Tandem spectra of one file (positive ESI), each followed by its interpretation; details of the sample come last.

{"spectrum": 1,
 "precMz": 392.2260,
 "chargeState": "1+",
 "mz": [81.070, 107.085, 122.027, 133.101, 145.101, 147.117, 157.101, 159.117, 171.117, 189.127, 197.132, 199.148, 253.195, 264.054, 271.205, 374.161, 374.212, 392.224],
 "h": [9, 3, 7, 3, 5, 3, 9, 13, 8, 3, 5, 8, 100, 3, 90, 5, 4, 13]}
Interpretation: Ion formula probably C22H34NO3S+. Observed at 557 s.
Peak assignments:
81.070 = C6H9+
122.027 = C3H8NO2S+
145.101 = C11H13+
157.101 = C12H13+
159.117 = C12H15+
171.117 = C13H15+
197.132 = C15H17+ (loss of C7H17NO3S)
199.148 = C15H19+ (loss of C7H15NO3S)
253.195 = C19H25+ (loss of C3H9NO3S)
271.205 = C19H27O+ (loss of C3H7NO2S)
392.224 = precursor

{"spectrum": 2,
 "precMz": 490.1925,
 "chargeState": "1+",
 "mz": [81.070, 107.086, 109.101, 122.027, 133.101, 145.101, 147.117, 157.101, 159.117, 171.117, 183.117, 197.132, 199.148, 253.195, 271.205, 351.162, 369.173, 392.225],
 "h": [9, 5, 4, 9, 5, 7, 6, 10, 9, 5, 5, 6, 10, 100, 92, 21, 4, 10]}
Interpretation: Small ions: 171.117 C13H15+, 159.117 C12H15+, 157.101 C12H13+, 147.117 C11H15+, 145.101 C11H13+, 81.070 C6H9+. Formula candidates: C22H36NO7S2+ (100% of fragment height). Observed at 560 s.

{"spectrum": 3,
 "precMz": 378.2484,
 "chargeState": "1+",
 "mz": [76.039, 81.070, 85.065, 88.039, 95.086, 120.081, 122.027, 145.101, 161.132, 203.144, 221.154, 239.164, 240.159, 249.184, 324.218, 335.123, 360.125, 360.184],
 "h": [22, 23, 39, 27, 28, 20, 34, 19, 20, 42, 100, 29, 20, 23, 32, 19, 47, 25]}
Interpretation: Neutral losses: 3 H2O to 324.218. Small ions: 161.132 C12H17+, 145.101 C11H13+, 120.081 C8H10N+, 95.086 C7H11+, 88.039 C3H6NO2+, 85.065 C5H9O+, 81.070 C6H9+, 76.039 C2H6NO2+. Possible markers: 120.081 (phenylalanine immonium). Observed at 562 s.

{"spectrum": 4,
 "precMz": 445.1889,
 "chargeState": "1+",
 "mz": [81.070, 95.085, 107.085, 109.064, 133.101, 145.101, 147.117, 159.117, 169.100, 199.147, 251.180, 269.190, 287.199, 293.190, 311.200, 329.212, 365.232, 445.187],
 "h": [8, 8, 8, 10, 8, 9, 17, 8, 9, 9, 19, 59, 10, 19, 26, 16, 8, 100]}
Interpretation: Neutral losses: SO3 to 365.232. Small ions: 169.100 C13H13+, 159.117 C12H15+, 147.117 C11H15+, 145.101 C11H13+, 133.101 C10H13+, 109.064 C7H9O+, 107.085 C8H11+, 95.085 C7H11+, 81.070 C6H9+. Observed at 559 s.

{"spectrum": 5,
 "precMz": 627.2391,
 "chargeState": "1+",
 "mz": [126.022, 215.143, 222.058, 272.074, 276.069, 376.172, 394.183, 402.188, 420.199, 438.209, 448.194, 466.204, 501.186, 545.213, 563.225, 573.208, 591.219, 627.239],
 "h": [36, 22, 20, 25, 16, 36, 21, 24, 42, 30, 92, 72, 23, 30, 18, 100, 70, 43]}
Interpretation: Neutral losses: 2 H2O to 591.219, 3 H2O to 573.208, CH2O2 + H2O to 563.225. Observed at 558 s.

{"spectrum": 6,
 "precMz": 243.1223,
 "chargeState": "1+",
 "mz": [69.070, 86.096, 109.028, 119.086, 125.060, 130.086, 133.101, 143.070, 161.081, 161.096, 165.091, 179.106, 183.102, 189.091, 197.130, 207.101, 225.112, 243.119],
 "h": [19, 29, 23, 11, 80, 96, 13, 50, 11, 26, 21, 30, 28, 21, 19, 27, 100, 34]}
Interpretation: Neutral losses: H2O to 225.112, 2 H2O to 207.101, C2H4O2 to 183.102, CH2O2 + H2O to 179.106. Small ions: 161.081 C7H13O4+, 143.070 C7H11O3+, 133.101 C10H13+, 125.060 C7H9O2+, 119.086 C9H11+, 109.028 C6H5O2+, 86.096 C5H12N+, 69.070 C5H9+. Possible markers: 86.096 (leucine or isoleucine immonium). Observed at 562 s.

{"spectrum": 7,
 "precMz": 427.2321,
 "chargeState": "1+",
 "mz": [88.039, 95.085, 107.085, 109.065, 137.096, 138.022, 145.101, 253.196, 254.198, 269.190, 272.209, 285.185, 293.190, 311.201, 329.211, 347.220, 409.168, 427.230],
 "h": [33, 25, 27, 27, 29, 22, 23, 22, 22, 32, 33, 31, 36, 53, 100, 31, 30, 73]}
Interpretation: Ion formula probably C22H35O8+. Observed at 561 s.
Peak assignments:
95.085 = C7H11+
107.085 = C8H11+
109.065 = C7H9O+
137.096 = C9H13O+
145.101 = C11H13+
253.196 = C19H25+ (loss of C3H10O8)
269.190 = C19H25O+ (loss of C3H10O7)
285.185 = C19H25O2+ (loss of C3H10O6)
293.190 = C21H25O+ (loss of CH10O7)
311.201 = C21H27O2+ (loss of CH8O6)
329.211 = C21H29O3+ (loss of CH6O5)
427.230 = precursor

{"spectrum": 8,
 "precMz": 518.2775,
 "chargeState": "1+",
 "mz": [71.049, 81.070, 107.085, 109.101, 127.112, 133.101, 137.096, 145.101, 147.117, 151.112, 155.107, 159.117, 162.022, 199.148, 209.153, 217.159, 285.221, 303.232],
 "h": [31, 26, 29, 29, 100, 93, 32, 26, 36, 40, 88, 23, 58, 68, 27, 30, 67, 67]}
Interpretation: Small ions: 159.117 C12H15+, 155.107 C9H15O2+, 151.112 C10H15O+, 147.117 C11H15+, 145.101 C11H13+, 137.096 C9H13O+, 133.101 C10H13+, 127.112 C8H15O+, 109.101 C8H13+, 107.085 C8H11+, 81.070 C6H9+, 71.049 C4H7O+. Observed at 563 s.

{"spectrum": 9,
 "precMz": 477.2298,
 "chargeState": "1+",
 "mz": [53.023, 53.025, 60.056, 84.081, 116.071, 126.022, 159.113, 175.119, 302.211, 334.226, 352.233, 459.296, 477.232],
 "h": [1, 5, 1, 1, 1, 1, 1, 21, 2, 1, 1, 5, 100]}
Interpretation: Ion formula C20H38NaO11+; adduct and structure open. Another ion of the same compound would help confirm this. Observed at 551 s.

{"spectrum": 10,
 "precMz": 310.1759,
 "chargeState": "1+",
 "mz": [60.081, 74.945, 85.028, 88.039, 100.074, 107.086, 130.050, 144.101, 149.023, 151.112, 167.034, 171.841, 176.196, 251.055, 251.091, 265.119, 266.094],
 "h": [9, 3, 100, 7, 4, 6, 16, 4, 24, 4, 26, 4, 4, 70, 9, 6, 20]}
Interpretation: Ion formula probably C15H24N3O4+. Another ion of the same compound would help confirm this. Observed at 551 s.
Peak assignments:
60.081 = C3H10N+
85.028 = C4H5O2+
88.039 = C3H6NO2+
107.086 = C8H11+
130.050 = C5H8NO3+ (loss of C10H16N2O)
144.101 = C7H14NO2+ (loss of C8H10N2O2)
149.023 = C8H5O3+ (loss of C7H19N3O)
151.112 = C10H15O+ (loss of C5H9N3O3)
167.034 = C8H7O4+ (loss of C7H17N3)
265.119 = C13H17N2O4+ (loss of C2H7N)

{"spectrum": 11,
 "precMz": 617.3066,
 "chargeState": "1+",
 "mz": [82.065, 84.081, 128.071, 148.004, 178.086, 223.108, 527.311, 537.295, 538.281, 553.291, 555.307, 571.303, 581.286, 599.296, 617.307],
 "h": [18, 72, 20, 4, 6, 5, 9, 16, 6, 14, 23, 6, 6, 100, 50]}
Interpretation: Ion formula probably C32H45N2O10+. Observed at 557 s.
Peak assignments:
82.065 = C5H8N+
84.081 = C5H10N+
128.071 = C6H10NO2+
178.086 = C10H12NO2+
223.108 = C11H15N2O3+
527.311 = C30H43N2O6+ (loss of C2H2O4)
537.295 = C31H41N2O6+ (loss of CH4O4)
538.281 = C31H40NO7+ (loss of CH5NO3)
553.291 = C31H41N2O7+ (loss of CH2O2 + H2O)
555.307 = C31H43N2O7+ (loss of CH2O3)
571.303 = C31H43N2O8+ (loss of CH2O2)
581.286 = C32H41N2O8+ (loss of 2 H2O)
599.296 = C32H43N2O9+ (loss of H2O)
617.307 = precursor

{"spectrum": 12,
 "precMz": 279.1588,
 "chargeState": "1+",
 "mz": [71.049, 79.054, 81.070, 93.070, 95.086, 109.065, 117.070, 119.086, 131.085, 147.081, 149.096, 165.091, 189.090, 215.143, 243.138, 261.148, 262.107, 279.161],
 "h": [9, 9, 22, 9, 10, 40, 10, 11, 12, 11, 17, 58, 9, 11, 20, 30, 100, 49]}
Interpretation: C16H23O4+; most likely C16H22O4 as [M+H]+. No structure assigned. Observed at 558 s.
Peak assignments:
71.049 = C4H7O+
79.054 = C6H7+
81.070 = C6H9+ (loss of C10H14O4)
93.070 = C7H9+ (loss of C9H14O4)
95.086 = C7H11+ (loss of C9H12O4)
109.065 = C7H9O+ (loss of C9H14O3)
117.070 = C9H9+ (loss of C7H14O4)
119.086 = C9H11+ (loss of C7H12O4)
131.085 = C10H11+ (loss of C6H12O4)
147.081 = C10H11O+ (loss of C6H12O3)
149.096 = C10H13O+ (loss of C6H10O3)
165.091 = C10H13O2+ (loss of C6H10O2)
189.090 = C12H13O2+ (loss of C4H10O2)
215.143 = C15H19O+ (loss of CH2O2 + H2O)
243.138 = C16H19O2+ (loss of 2 H2O)
261.148 = C16H21O3+ (loss of H2O)
279.161 = precursor

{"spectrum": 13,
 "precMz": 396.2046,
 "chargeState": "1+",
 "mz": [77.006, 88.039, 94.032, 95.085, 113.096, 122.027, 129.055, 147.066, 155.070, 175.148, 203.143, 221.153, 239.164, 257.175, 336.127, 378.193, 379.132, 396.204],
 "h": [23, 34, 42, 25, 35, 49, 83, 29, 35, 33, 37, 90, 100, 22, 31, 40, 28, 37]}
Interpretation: Neutral losses: H2O to 378.193. Small ions: 155.070 C8H11O3+, 129.055 C6H9O3+, 113.096 C7H13O+, 95.085 C7H11+, 88.039 C3H6NO2+. Formula candidates: C17H34NO7S+ (87% of fragment height). Observed at 562 s.

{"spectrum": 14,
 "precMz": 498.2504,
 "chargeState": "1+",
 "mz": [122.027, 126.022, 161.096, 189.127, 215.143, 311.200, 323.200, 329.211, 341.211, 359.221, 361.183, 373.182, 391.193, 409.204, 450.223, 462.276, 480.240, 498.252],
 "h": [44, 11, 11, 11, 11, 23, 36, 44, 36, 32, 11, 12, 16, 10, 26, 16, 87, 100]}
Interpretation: Neutral losses: H2O to 480.240. Formula candidates: C25H40NO7S+ (90% of fragment height). If C25H40NO7S+: fragments: 480.240 C25H38NO6S+, 409.204 C22H33O5S+, 391.193 C22H31O4S+, 373.182 C22H29O3S+, 361.183 C21H29O3S+, 359.221 C22H31O4+, 341.211 C22H29O3+, 329.211 C21H29O3+, 323.200 C22H27O2+, 311.200 C21H27O2+, 215.143 C15H19O+, 189.127 C13H17O+, 161.096 C11H13O+, 126.022 C2H8NO3S+, 122.027 C3H8NO2S+. Observed at 555 s.

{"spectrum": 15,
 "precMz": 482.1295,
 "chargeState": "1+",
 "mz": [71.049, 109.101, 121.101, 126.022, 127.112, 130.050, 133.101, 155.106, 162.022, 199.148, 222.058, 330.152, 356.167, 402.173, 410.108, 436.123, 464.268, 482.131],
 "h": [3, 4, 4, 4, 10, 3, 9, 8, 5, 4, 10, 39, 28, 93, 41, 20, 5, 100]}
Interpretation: Neutral losses: SO3 to 402.173. Formula candidates: C22H28NO7S2+ (97% of fragment height). The first would be C22H27NO7S2 as [M+H]+. If C22H28NO7S2+: fragments: 436.123 C21H26NO5S2+, 410.108 C19H24NO5S2+, 402.173 C22H28NO4S+, 356.167 C21H26NO2S+, 330.152 C19H24NO2S+, 222.058 C11H12NO2S+, 162.022 C5H8NO3S+, 155.106 C9H15O2+, 133.101 C10H13+, 127.112 C8H15O+, 126.022 C2H8NO3S+, 109.101 C8H13+. Observed at 556 s.

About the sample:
Species: Homo sapiens
Run details: method: LC-MS/MS positive, data-dependent MS2 setting IE0; material: meconium
Study: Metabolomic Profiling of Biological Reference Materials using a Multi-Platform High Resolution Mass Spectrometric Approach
